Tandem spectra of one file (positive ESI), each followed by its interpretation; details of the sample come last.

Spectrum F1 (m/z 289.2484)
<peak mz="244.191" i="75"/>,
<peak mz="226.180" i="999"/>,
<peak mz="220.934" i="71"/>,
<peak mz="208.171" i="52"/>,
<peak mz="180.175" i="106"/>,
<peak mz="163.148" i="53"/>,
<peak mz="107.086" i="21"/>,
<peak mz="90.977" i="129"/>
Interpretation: Ion formula probably C15H33N2O3+. Estimated probability 0.61.
Peaks:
- 163.148 C12H19+
- 180.175 C12H22N+
- 208.171 C13H22NO+
- 226.180 C13H24NO2+
- 244.191 C13H26NO3+

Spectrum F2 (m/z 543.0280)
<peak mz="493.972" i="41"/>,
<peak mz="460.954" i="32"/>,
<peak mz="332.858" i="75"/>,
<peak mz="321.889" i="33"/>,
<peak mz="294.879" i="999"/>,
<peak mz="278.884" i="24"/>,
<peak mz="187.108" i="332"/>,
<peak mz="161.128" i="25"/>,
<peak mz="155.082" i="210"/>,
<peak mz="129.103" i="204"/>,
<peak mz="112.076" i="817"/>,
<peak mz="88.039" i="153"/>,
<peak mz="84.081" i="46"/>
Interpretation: Low-mass fragments fit 155.082 C7H11N2O2+, 129.103 C6H13N2O+, 112.076 C6H10NO+, 88.039 C3H6NO2+. No formula scored well. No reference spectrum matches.

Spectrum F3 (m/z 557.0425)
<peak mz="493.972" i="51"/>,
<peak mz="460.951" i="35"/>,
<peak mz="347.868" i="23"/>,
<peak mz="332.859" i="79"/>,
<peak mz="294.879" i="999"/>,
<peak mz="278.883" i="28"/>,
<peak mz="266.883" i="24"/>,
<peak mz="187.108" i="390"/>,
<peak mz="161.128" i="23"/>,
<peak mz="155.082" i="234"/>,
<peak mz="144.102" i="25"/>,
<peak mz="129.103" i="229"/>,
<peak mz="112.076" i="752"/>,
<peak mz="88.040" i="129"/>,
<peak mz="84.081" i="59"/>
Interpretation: Low-mass fragments fit 155.082 C7H11N2O2+, 129.103 C6H13N2O+, 112.076 C6H10NO+, 88.040 C3H6NO2+, 84.081 C5H10N+. No formula scored well. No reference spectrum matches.

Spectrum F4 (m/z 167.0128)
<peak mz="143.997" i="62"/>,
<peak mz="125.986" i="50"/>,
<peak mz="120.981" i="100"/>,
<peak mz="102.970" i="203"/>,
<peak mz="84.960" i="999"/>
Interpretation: Likely inorganic or metal-containing ion. Estimated probability 0.80.

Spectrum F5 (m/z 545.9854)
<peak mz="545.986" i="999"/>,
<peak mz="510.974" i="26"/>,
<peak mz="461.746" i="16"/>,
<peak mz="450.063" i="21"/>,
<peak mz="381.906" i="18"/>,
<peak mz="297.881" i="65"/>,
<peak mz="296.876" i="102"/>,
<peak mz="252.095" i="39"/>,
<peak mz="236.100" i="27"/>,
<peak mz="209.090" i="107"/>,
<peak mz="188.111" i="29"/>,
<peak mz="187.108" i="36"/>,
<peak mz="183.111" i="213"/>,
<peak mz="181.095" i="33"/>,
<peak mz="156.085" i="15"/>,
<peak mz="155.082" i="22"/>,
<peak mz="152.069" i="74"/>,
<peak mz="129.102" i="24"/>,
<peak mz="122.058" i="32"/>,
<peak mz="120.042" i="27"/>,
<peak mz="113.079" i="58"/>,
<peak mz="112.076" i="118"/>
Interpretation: Low-mass fragments fit 155.082 C7H11N2O2+, 129.102 C6H13N2O+, 112.076 C6H10NO+. No formula scored well. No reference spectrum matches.

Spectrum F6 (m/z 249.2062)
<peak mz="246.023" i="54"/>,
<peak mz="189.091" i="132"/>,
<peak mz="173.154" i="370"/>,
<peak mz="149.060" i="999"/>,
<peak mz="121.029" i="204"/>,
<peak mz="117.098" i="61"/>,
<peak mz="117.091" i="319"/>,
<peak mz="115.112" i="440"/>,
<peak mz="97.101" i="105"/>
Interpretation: Likely formula C13H28O4 ([M+H]+, ion C13H29O4+).

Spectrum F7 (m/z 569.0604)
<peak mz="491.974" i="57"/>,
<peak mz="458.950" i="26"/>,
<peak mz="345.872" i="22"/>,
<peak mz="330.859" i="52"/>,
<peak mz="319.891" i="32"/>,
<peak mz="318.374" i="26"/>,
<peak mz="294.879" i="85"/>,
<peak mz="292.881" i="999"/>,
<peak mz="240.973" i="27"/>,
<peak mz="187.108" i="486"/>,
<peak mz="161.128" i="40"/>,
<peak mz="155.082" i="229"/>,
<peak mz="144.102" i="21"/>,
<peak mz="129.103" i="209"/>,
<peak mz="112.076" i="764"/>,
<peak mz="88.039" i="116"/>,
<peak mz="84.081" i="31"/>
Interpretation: Low-mass fragments fit 155.082 C7H11N2O2+, 129.103 C6H13N2O+, 112.076 C6H10NO+, 88.039 C3H6NO2+. No formula scored well. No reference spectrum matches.

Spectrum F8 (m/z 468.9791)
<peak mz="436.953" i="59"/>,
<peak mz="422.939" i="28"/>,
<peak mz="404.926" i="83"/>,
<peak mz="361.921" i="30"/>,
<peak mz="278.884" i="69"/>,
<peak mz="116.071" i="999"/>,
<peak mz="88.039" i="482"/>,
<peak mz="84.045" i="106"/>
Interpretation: Low-mass fragments fit 116.071 C5H10NO2+, 88.039 C3H6NO2+, 84.045 C4H6NO+. No formula scored well. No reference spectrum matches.

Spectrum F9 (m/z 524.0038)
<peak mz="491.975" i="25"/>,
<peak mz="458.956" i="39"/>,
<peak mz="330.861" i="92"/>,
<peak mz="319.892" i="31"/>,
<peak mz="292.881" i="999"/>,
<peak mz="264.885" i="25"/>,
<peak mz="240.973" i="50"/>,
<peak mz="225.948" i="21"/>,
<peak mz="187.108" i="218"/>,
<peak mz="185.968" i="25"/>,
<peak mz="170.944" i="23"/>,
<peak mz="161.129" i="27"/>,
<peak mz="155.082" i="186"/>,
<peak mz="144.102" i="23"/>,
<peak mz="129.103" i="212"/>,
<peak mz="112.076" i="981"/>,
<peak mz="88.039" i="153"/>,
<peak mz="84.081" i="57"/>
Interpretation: Low-mass fragments fit 155.082 C7H11N2O2+, 129.103 C6H13N2O+, 112.076 C6H10NO+, 88.039 C3H6NO2+, 84.081 C5H10N+. No formula scored well. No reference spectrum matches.

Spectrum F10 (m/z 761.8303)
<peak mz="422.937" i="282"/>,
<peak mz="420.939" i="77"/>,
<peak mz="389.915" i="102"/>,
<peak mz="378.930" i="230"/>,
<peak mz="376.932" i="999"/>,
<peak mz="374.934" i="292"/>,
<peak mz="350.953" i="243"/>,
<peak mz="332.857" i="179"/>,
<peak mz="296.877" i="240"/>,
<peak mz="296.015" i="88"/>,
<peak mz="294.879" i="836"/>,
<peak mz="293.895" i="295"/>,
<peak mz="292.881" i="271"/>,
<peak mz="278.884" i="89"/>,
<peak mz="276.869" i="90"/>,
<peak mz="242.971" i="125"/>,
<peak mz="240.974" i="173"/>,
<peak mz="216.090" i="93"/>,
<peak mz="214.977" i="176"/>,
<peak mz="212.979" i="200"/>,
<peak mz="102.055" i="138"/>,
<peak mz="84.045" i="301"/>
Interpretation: Low-mass fragments fit 102.055 C4H8NO2+, 84.045 C4H6NO+. Commonly read as 84.045 (glutamate or glutamine fragment), though other structures fit. No formula scored well. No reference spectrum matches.

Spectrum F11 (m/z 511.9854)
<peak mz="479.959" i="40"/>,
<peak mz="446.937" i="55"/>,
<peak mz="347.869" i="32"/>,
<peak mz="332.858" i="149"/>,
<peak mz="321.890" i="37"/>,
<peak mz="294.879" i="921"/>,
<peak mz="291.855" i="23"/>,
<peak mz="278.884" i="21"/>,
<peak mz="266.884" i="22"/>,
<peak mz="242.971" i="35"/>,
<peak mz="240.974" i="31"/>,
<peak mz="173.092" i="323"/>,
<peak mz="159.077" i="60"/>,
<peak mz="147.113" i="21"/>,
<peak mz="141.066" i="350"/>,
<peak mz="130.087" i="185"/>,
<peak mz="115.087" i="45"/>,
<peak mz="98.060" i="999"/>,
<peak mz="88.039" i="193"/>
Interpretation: Low-mass fragments fit 173.092 C7H13N2O3+, 159.077 C6H11N2O3+, 141.066 C6H9N2O2+, 130.087 C6H12NO2+, 98.060 C5H8NO+, 88.039 C3H6NO2+. No formula scored well. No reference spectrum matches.

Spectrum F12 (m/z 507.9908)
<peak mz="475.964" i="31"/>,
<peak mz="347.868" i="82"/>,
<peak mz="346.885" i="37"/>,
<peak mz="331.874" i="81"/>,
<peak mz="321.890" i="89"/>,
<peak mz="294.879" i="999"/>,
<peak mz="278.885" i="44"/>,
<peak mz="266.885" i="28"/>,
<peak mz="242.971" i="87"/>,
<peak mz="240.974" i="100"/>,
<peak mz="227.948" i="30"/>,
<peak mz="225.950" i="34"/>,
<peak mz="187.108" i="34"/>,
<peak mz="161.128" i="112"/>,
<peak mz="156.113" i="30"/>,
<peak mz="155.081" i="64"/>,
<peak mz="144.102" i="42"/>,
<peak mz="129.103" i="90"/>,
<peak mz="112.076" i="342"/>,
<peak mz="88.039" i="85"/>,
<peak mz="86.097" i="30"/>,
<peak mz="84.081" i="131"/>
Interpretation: Likely inorganic or metal-containing ion. Estimated probability 0.80.

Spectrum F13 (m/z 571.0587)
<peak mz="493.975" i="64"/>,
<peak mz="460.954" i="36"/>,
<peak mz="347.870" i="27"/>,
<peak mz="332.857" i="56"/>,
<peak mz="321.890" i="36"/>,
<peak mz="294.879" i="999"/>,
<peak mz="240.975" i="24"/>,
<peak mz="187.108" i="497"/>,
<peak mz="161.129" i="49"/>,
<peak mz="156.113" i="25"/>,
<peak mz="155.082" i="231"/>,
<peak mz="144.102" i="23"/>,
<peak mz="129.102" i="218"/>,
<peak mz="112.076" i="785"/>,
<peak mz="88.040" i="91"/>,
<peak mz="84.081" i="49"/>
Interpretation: Low-mass fragments fit 155.082 C7H11N2O2+, 129.102 C6H13N2O+, 112.076 C6H10NO+, 88.040 C3H6NO2+. No formula scored well. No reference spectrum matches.

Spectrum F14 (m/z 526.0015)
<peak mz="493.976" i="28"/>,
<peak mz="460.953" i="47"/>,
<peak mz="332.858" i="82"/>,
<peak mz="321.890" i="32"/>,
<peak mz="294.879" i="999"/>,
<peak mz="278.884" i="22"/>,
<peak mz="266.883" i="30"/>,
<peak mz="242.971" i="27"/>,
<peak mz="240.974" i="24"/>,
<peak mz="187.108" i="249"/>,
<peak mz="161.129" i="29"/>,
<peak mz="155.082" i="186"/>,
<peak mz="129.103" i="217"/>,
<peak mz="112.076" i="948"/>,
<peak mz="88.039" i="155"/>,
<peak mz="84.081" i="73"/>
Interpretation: Low-mass fragments fit 155.082 C7H11N2O2+, 129.103 C6H13N2O+, 112.076 C6H10NO+, 88.039 C3H6NO2+, 84.081 C5H10N+. No formula scored well. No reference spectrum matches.

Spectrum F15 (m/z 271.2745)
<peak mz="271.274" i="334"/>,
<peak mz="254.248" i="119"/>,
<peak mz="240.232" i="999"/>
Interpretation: Tentatively N-[3-(methylamino)propyl]dodecanamide, CCCCCCCCCCCC(=O)NCCCNC or a related isomer (C16H34N2O, [M+H]+). Estimated probability 0.67.
Peaks:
- 240.232 C15H30NO+
- 254.248 C16H32NO+
- 271.274 C16H35N2O+ precursor
Chance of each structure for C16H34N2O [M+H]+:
- N-[3-(methylamino)propyl]dodecanamide, CCCCCCCCCCCC(=O)NCCCNC: 0.67
- something else: 0.33

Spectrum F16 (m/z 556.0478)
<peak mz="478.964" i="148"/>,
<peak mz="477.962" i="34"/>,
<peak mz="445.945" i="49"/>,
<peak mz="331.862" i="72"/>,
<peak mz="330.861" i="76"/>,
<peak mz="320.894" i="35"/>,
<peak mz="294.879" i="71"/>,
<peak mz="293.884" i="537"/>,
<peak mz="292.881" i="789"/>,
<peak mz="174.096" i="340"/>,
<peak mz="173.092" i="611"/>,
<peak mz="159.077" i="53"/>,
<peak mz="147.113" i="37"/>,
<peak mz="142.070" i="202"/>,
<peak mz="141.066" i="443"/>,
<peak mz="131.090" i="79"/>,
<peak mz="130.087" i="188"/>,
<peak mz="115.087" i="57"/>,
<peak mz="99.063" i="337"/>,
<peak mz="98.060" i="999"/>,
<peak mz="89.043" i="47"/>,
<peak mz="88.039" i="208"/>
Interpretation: Low-mass fragments fit 173.092 C7H13N2O3+, 159.077 C6H11N2O3+, 141.066 C6H9N2O2+, 130.087 C6H12NO2+, 115.087 C5H11N2O+, 98.060 C5H8NO+, 88.039 C3H6NO2+. No formula scored well. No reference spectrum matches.

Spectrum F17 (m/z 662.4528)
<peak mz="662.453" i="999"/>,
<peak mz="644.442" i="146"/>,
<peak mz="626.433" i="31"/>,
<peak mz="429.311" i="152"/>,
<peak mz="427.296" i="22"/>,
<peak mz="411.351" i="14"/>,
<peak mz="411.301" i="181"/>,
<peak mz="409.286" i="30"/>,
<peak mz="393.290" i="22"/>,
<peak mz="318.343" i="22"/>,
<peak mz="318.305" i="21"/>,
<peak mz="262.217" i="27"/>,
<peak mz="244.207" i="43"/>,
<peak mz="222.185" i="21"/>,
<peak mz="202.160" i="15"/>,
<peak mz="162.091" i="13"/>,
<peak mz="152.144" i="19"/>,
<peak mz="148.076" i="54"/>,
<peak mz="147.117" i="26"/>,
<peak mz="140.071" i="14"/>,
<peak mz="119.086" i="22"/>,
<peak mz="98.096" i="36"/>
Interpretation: Ion formula probably C40H60N3O5+. Estimated probability 0.81.
Peaks:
- 98.096 C6H12N+
- 119.086 C9H11+
- 140.071 C7H10NO2+
- 147.117 C11H15+
- 148.076 C9H10NO+
- 152.144 C10H18N+
- 162.091 C10H12NO+
- 202.160 C14H20N+
- 222.185 C14H24NO+
- 244.207 C17H26N+
- 262.217 C17H28NO+
- 393.290 C26H37N2O+
- 409.286 C26H37N2O2+
- 411.301 C26H39N2O2+
- 427.296 C26H39N2O3+
- 429.311 C26H41N2O3+
- 626.433 C40H56N3O3+
- 644.442 C40H58N3O4+
- 662.453 C40H60N3O5+ precursor

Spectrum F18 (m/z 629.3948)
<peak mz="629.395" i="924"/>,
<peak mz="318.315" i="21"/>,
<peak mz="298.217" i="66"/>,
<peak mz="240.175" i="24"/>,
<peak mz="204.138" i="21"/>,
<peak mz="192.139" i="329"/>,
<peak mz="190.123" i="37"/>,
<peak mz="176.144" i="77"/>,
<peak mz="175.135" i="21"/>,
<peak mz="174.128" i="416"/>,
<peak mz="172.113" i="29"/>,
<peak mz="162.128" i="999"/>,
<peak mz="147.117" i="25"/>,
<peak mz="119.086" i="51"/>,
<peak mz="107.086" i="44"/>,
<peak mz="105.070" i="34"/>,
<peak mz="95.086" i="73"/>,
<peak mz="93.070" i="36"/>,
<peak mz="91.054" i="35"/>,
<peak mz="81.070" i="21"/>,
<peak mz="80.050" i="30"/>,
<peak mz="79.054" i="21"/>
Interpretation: Low-mass fragments fit 174.128 C12H16N+, 162.128 C11H16N+, 119.086 C9H11+, 95.086 C7H11+. Candidate ion formulas, none certain: C39H53N2O5+ 0.45. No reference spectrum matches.

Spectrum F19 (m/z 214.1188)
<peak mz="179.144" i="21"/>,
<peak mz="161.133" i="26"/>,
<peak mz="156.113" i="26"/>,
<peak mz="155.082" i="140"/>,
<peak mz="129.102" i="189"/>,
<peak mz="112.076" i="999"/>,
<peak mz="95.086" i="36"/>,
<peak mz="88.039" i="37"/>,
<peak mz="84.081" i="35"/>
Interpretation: Ion formula probably C9H16N3O3+. Estimated probability 0.51.
Peaks:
- 112.076 C6H10NO+
- 129.102 C6H13N2O+
- 155.082 C7H11N2O2+

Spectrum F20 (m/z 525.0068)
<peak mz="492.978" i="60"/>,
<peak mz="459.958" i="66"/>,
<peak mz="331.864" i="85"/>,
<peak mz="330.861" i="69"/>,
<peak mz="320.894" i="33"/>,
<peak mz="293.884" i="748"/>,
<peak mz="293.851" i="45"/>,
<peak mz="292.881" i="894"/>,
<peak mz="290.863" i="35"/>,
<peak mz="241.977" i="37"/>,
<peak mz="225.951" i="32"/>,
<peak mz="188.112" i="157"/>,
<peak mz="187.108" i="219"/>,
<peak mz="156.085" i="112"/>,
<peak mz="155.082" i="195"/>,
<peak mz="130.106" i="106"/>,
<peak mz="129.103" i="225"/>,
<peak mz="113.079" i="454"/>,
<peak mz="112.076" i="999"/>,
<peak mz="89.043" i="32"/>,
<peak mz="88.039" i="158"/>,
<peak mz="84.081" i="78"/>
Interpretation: Low-mass fragments fit 155.082 C7H11N2O2+, 129.103 C6H13N2O+, 112.076 C6H10NO+, 88.039 C3H6NO2+, 84.081 C5H10N+. No formula scored well. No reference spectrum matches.

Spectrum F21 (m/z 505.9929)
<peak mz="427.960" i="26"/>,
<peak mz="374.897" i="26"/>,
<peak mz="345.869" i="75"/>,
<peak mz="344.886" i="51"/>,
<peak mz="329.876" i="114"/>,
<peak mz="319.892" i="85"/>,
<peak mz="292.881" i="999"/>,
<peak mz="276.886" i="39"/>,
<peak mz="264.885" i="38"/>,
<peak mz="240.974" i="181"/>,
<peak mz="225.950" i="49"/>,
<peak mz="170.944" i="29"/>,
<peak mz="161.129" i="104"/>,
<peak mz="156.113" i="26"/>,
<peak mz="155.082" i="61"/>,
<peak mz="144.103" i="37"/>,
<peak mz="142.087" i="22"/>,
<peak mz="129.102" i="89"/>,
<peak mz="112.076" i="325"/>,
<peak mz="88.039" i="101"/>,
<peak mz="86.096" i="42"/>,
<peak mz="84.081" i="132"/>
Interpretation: Low-mass fragments fit 161.129 C7H17N2O2+, 155.082 C7H11N2O2+, 129.102 C6H13N2O+, 112.076 C6H10NO+, 88.039 C3H6NO2+, 84.081 C5H10N+. No formula scored well. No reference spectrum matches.

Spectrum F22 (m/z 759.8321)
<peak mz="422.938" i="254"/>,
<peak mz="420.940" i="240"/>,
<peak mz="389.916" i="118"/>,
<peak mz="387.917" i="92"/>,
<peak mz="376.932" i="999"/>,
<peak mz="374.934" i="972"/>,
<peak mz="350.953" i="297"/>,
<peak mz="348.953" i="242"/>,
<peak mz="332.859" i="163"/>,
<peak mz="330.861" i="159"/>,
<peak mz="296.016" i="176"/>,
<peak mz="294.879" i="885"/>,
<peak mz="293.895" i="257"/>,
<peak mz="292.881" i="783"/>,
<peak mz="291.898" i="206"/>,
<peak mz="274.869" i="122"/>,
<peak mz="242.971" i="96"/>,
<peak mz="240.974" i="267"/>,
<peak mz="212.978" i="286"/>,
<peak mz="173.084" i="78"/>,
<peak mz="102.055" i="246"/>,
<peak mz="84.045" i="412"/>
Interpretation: Low-mass fragments fit 102.055 C4H8NO2+, 84.045 C4H6NO+. Commonly read as 84.045 (glutamate or glutamine fragment), though other structures fit. No formula scored well. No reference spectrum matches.

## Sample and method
Acquired on: Q Exactive
Preparation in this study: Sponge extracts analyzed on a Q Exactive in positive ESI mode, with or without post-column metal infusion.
Material: sponge extract
Method: positive mode, V/Ca/Mg infusion
Study: 06102022 QE pos-mode
Repository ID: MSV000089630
